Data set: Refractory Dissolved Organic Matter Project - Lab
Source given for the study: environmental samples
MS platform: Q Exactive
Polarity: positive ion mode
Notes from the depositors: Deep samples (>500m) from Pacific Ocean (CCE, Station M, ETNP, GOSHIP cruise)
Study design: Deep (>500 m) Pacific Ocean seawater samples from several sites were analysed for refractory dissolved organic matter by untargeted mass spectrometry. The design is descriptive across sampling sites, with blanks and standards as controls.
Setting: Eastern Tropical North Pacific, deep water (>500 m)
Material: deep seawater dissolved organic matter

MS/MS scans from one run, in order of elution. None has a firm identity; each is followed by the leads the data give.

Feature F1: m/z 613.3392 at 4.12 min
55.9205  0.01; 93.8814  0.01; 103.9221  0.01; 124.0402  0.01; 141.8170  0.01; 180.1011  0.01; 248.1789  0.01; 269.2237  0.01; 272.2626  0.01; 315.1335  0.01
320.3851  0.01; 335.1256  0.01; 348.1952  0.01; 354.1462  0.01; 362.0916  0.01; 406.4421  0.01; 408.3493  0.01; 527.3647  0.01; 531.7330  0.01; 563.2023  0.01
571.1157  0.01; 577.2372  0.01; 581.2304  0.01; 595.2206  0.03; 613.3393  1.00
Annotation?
Composition C26H54NaO14+; not identified further. This ion alone may not settle the call.

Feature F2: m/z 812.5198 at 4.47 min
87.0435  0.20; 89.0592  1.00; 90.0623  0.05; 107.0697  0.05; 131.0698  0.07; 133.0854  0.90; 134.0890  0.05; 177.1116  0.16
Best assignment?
C36H78NO18+; most likely C36H74O18 as [M+NH4]+. No structure assigned.
Structure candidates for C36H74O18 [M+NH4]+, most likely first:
CCC(COCCOCCOCCOCCOCCO)(COCCOCCOCCOCCOCCO)COCCOCCOCCOCCOCCO: 30%
CCC(COCCOCCOCCOCCO)(COCCOCCOCCOCCO)COCCOCCOCCOCCOCCOCCOCCO (in silico): 5%
CCC(CO)(COCCOCCOCCOCCOCCOCCOCCO)COCCOCCOCCOCCOCCOCCOCCOCCO (in silico): 4%
other: 61%
Assigned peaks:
87.0435 C4H7O2+
89.0592 C4H9O2+
107.0697 C4H11O3+
131.0698 C6H11O3+
133.0854 C6H13O3+
177.1116 C8H17O4+

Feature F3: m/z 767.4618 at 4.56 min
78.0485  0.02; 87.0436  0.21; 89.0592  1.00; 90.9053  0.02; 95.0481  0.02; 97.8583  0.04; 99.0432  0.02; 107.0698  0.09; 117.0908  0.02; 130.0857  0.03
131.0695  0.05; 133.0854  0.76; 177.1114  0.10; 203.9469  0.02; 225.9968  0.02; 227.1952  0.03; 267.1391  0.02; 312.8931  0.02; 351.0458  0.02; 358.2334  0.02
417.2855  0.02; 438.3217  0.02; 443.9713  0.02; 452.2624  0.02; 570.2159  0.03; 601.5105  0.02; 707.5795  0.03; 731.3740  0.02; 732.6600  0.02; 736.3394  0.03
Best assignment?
Likely HO-PEG17-OH, OCCOCCOCCOCCOCCOCCOCCOCCOCCOCCOCCOCCOCCOCCOCCOCCOCCO (C34H70O18, [M+H]+).
Structure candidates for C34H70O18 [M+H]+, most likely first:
HO-PEG17-OH, OCCOCCOCCOCCOCCOCCOCCOCCOCCOCCOCCOCCOCCOCCOCCOCCOCCO: 79%
other: 21%
Assigned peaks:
87.0436 C4H7O2+
89.0592 C4H9O2+ (piece *CCOCCO)
107.0698 C4H11O3+ (piece *OCCOCCO)
131.0695 C6H11O3+
133.0854 C6H13O3+ (piece *CCOCCOCCO)
177.1114 C8H17O4+ (piece *CCOCCOCCOCCO)

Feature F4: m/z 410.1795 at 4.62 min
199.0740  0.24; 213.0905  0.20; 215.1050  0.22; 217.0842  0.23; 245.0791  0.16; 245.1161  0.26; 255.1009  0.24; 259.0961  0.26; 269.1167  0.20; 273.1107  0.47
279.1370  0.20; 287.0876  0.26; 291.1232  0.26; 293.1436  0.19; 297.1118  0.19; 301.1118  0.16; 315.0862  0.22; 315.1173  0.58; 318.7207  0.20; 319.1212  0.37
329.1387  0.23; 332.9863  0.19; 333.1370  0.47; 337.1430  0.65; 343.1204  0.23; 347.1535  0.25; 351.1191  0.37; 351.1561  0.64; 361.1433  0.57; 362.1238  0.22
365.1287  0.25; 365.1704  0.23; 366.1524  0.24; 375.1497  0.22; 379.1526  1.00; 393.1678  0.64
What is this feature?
Best ion formula, uncertain: C20H28NO8+. This ion alone may not settle the call. Much of the strong signal is not assigned to this ion.

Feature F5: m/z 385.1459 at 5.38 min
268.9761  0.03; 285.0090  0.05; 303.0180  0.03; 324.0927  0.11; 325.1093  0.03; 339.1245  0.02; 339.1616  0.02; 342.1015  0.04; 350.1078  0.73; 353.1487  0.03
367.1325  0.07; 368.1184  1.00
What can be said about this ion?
Neutral losses: NH3 to 368.1184, H2O + NH3 to 350.1078.

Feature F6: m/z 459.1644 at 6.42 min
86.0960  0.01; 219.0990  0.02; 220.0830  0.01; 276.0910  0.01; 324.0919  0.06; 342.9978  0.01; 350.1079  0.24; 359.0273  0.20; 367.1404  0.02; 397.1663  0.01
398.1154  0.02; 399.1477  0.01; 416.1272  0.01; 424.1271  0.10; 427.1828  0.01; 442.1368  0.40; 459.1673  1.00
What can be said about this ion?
Neutral losses: NH3 to 442.1368, H2O + NH3 to 424.1271.

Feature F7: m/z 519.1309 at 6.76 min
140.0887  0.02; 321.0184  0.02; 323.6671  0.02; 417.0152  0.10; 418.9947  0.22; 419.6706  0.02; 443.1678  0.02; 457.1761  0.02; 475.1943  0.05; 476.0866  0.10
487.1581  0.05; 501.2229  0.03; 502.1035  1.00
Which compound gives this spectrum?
Neutral losses: NH3 to 502.1035.

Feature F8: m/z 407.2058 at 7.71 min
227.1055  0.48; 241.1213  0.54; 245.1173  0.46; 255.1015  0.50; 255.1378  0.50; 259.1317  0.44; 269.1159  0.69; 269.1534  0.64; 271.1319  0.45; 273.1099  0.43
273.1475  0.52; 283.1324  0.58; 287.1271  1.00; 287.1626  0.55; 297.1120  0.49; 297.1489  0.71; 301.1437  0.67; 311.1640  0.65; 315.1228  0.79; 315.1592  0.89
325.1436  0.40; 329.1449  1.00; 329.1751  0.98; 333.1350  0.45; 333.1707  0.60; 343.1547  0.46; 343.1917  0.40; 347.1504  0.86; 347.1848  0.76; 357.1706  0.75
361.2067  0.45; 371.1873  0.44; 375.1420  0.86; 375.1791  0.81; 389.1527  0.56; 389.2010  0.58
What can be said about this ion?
C22H31O7+; most likely C22H30O7 as [M+H]+. No structure assigned.

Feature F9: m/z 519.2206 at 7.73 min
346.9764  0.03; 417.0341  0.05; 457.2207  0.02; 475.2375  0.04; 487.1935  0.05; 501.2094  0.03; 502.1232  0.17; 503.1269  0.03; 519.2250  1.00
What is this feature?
Neutral losses: H2O to 501.2094, CH4O to 487.1935.

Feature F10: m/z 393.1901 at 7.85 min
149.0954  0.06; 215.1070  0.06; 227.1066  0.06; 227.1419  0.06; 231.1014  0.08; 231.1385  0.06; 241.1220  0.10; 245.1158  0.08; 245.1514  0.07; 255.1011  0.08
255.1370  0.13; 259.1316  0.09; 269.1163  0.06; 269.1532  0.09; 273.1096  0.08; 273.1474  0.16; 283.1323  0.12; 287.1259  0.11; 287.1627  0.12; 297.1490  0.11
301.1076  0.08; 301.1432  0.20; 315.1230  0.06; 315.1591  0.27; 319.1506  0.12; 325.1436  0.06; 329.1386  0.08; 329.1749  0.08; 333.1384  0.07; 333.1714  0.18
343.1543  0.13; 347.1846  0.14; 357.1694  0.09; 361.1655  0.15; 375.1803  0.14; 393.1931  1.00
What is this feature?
Neutral losses: CH2O2 to 347.1846. Fragments with one fitting formula: 149.0954 C10H13O+.

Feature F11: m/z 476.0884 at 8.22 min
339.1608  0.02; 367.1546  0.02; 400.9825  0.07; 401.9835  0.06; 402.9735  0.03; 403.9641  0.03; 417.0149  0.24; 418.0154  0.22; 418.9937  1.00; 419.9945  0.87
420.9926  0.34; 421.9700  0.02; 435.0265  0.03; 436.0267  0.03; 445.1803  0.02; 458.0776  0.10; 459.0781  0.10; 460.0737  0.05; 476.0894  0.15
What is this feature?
Neutral losses: H2O to 458.0776, C3H9N to 417.0149.

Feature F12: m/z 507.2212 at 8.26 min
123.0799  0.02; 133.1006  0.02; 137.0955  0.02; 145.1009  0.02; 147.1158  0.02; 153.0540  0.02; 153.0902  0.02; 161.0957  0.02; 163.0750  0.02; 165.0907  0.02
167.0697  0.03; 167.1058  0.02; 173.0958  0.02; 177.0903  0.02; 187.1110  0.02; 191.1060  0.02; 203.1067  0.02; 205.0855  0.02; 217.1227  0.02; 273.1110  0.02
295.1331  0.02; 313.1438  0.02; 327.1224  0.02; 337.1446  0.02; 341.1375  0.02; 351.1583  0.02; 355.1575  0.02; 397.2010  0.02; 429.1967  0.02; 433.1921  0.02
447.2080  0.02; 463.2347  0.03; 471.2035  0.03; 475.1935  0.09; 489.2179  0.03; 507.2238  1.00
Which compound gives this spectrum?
Neutral losses: CH4O to 475.1935. Fragments with one fitting formula: 167.0697 C9H11O3+, 165.0907 C10H13O2+, 153.0540 C8H9O3+, 147.1158 C11H15+, 145.1009 C11H13+, 137.0955 C9H13O+, 133.1006 C10H13+, 123.0799 C8H11O+.

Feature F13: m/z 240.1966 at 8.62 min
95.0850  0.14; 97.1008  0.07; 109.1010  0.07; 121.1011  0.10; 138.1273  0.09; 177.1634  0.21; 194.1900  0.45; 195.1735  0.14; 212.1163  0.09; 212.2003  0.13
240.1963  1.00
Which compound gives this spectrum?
Neutral losses: CO to 212.2003, CH2O2 to 194.1900. Fragments with one fitting formula: 138.1273 C9H16N+, 121.1011 C9H13+, 109.1010 C8H13+, 97.1008 C7H13+, 95.0850 C7H11+.

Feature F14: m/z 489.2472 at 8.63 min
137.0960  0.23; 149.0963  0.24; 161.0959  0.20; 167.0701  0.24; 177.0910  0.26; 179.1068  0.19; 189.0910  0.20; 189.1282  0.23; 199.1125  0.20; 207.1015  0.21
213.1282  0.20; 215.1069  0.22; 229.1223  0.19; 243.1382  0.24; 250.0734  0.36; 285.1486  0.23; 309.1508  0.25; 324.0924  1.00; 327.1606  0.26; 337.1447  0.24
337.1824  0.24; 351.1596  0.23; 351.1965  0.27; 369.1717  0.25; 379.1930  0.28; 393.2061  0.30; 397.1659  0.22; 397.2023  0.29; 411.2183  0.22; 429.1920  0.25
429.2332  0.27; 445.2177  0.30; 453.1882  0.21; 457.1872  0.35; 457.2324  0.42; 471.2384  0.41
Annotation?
Fragments with one fitting formula: 167.0701 C9H11O3+, 137.0960 C9H13O+.

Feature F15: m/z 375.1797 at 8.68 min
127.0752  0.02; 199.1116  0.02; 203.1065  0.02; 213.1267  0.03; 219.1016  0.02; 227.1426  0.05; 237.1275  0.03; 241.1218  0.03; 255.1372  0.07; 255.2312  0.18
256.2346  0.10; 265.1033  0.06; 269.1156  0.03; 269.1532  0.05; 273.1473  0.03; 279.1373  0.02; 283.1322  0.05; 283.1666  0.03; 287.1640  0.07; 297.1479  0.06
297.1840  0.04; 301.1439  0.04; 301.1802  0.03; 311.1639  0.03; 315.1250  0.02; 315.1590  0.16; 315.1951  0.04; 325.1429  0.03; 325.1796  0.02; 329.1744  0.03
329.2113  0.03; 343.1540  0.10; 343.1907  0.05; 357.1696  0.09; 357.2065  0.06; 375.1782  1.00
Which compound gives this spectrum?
C21H27O6+; most likely C21H26O6 as [M+H]+. No structure assigned.
